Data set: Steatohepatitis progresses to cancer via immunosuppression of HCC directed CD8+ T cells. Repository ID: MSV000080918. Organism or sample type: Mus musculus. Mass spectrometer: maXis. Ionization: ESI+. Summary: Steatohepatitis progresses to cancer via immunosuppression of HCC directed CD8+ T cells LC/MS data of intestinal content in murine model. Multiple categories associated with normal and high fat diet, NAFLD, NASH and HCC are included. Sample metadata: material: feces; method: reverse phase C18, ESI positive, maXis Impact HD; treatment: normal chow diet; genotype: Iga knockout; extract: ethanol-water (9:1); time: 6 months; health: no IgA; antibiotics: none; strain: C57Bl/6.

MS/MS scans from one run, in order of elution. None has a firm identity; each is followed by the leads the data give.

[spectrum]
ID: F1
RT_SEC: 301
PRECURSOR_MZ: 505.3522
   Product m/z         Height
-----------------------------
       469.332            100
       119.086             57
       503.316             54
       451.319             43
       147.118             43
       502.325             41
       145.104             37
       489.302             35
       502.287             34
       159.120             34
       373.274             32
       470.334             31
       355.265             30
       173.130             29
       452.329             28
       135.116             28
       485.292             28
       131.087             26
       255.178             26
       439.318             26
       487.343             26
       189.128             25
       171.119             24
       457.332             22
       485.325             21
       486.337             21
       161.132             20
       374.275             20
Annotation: Losses from the precursor: 3 H2O to 451.319. Fragments with one fitting formula: 161.132 C12H17+, 135.116 C10H15+. Formula: undetermined. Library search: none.

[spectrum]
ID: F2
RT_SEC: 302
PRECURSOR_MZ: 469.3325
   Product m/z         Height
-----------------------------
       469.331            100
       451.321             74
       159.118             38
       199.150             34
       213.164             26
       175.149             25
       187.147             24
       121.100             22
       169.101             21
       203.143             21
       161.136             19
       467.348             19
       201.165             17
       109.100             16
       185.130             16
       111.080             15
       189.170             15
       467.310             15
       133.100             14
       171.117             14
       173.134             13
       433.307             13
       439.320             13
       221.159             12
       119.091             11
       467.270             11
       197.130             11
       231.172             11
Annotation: Composition C30H45O4+; not identified further.

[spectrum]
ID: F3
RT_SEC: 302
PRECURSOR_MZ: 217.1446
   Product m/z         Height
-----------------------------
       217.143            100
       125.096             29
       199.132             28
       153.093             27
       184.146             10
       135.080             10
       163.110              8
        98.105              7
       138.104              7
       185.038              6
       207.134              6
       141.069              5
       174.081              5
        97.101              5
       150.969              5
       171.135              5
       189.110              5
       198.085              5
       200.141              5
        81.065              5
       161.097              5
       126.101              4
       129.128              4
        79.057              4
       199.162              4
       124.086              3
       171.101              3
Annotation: C11H21O4+; most likely C11H20O4 as [M+H]+. No structure assigned.

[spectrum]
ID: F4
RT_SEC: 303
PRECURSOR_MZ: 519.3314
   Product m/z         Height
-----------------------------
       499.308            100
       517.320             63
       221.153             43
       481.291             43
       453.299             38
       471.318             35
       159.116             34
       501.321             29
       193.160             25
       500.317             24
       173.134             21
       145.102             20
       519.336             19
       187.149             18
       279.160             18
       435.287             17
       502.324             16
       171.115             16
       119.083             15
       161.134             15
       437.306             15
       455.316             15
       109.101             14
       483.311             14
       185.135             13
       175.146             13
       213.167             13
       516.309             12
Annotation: Tentative composition C30H47O7+. A better scan would help confirm this.

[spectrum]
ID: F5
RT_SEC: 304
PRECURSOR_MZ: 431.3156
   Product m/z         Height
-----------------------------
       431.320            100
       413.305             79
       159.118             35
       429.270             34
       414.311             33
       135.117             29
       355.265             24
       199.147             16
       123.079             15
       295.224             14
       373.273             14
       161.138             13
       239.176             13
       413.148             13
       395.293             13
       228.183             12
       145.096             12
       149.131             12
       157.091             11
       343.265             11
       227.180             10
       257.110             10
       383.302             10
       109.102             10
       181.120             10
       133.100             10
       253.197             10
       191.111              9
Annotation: Losses from the precursor: 2 H2O to 395.293. Fragments with one fitting formula: 109.102 C8H13+. Formula: undetermined. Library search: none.

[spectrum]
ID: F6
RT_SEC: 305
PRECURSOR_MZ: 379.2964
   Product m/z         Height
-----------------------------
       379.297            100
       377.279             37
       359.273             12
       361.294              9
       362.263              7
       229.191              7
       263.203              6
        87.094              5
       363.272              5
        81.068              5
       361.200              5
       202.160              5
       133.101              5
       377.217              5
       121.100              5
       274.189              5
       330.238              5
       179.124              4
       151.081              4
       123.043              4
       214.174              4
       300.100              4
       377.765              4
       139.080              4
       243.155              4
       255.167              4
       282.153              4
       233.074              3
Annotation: Tentative composition C22H39N2O3+.

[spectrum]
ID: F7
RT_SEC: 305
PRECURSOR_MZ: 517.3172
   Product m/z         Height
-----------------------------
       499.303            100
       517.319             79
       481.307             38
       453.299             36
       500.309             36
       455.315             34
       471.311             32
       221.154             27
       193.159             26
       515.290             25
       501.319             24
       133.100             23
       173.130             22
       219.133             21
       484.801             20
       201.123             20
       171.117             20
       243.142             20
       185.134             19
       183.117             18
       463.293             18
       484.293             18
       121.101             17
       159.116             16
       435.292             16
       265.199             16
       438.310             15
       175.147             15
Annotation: Losses from the precursor: H2O to 499.303, CH2O2 to 471.311, CH2O2 + H2O to 453.299. Fragments with one fitting formula: 159.116 C12H15+, 121.101 C9H13+. Formula: undetermined. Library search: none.

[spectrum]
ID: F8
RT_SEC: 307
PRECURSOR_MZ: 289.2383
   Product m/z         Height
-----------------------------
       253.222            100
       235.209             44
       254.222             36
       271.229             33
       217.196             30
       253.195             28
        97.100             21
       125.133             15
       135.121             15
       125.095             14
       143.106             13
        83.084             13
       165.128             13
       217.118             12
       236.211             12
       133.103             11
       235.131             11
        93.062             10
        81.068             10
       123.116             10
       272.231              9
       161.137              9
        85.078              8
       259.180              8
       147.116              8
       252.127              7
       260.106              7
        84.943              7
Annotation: Tentative composition C16H33O4+.

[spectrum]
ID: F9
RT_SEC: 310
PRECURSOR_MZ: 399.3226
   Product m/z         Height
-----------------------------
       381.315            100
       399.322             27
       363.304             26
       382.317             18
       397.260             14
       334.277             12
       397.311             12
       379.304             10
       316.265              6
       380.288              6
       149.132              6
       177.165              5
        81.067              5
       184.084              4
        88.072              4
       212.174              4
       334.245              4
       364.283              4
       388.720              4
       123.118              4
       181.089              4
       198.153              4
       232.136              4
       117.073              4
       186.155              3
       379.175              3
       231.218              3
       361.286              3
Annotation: Tentative composition C22H43N2O4+. This ion alone may not settle the call.

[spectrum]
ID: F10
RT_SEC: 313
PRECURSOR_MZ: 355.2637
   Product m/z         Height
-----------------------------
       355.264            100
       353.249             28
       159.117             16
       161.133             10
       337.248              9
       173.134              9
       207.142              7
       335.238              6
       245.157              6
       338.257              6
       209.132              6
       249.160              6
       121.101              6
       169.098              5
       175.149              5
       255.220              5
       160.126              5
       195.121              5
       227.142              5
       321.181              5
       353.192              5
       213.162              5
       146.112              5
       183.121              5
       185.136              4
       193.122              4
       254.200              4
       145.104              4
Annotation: Tentative composition C24H35O2+.

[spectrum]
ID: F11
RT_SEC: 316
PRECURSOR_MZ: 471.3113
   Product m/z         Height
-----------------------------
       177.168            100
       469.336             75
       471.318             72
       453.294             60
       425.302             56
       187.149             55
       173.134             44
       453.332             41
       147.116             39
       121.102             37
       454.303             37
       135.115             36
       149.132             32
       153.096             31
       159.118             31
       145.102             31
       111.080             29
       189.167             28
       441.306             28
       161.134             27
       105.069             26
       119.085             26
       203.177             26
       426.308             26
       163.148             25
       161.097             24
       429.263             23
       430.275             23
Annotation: Losses from the precursor: C3H6 to 429.263. Fragments with one fitting formula: 163.148 C12H19+, 149.132 C11H17+, 119.085 C9H11+, 105.069 C8H9+. Formula: undetermined. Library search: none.

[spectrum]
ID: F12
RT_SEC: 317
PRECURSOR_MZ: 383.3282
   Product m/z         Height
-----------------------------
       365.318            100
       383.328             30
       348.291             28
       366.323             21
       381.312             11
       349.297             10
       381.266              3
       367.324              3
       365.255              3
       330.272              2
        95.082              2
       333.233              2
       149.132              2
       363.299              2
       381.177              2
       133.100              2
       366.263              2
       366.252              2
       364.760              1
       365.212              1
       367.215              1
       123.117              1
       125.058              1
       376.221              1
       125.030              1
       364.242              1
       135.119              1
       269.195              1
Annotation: Tentative composition C22H43N2O3+. A better scan would help confirm this.

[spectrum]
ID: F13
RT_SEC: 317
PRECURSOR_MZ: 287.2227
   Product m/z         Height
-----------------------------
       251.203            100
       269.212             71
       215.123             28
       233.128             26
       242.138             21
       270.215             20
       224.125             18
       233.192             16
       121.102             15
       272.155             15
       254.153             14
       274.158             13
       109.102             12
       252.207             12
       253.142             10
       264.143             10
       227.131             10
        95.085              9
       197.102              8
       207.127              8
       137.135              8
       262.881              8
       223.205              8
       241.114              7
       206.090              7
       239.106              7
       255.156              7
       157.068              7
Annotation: Composition C16H31O4+; not identified further.

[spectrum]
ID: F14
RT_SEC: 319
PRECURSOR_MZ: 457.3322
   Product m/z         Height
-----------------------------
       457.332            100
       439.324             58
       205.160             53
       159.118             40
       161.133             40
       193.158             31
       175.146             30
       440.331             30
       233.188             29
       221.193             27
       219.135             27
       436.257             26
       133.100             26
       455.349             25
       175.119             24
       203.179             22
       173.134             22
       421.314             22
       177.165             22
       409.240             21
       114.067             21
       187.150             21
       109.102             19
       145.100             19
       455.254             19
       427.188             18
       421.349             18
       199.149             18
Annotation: Composition C29H45O4+; not identified further. A better scan would help confirm this.

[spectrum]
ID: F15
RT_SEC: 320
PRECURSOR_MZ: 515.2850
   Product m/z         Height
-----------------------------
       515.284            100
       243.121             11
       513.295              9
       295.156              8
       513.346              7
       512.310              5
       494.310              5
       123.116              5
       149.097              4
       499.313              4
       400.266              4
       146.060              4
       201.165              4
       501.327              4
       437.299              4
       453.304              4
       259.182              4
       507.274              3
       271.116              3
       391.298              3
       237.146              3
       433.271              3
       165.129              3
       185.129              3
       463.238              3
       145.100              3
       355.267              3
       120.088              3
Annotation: Fragments with one fitting formula: 123.116 C9H15+. Formula: undetermined. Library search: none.
